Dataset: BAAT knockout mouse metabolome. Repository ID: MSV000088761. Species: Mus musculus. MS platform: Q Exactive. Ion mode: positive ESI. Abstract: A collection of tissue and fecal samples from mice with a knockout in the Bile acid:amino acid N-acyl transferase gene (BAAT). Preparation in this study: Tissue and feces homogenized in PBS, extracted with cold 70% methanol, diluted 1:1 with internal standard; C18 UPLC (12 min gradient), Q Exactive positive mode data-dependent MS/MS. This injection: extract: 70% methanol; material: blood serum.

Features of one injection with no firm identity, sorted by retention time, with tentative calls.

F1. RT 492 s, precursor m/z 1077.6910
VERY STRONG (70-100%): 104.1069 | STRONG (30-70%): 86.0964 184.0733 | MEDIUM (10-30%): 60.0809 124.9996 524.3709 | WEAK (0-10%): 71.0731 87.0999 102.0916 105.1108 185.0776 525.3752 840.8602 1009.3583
Small ions: 104.1069 C5H14NO+, 102.0916 C5H12NO+, 86.0964 C5H12N+, 60.0809 C3H10N+. Often a marker: 104.1069 (choline); isomers are possible.

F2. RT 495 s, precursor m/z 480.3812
VERY STRONG (70-100%): 104.1069 [C5H14NO+] | MEDIUM (10-30%): 86.0962 [C5H12N+] 124.9998 [C2H6O4P+] 184.0737 [C5H15NO4P+] 480.3802 [precursor] | WEAK (0-10%): 60.0810 [C3H10N+] 63.0427 71.0727 221.0228 228.0735 409.7750
Tentatively 2-hydroxyicosyl 2-(trimethylazaniumyl)ethyl phosphate, CCCCCCCCCCCCCCCCCCC(O)COP(=O)([O-])OCC[N+](C)(C)C or a related isomer (C25H54NO5P, [M+H]+).
Ranked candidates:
  2-hydroxyicosyl 2-(trimethylazaniumyl)ethyl phosphate, CCCCCCCCCCCCCCCCCCC(O)COP(=O)([O-])OCC[N+](C)(C)C as [M+H]+ 38%
  CCCCCCCCCCCCCCCCOCC(CP(=O)(O)OCC[N+](C)(C)C)OC as [M+H]+ 6%
  CCCCCCCCCCCCCCCCCC(CO)COP(=O)(O)OCC[N+](C)(C)C as [M+H]+ 5%
  CC(C)CCCCCCCCCCCCCCC(CO)COP(=O)(O)OCC[N+](C)(C)C as [M+H]+ 3%
  CCCCCCCCCCCCCCCCCC(COP(=O)([O-])OCC[N+](C)(C)C)OC as [M+H]+ (in silico) 3%
  something else 45%

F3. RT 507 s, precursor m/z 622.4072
VERY STRONG (70-100%): 184.0733 [C5H15NO4P+] | STRONG (30-70%): 86.0963 [C5H12N+] | MEDIUM (10-30%): 124.9998 [C2H6O4P+] 622.4052 [precursor] | WEAK (0-10%): 60.0809 [C3H10N+] 71.0727 98.9842 104.1073
Probably PC 23:1;O, C31H60NO9P, as [M+H]+.
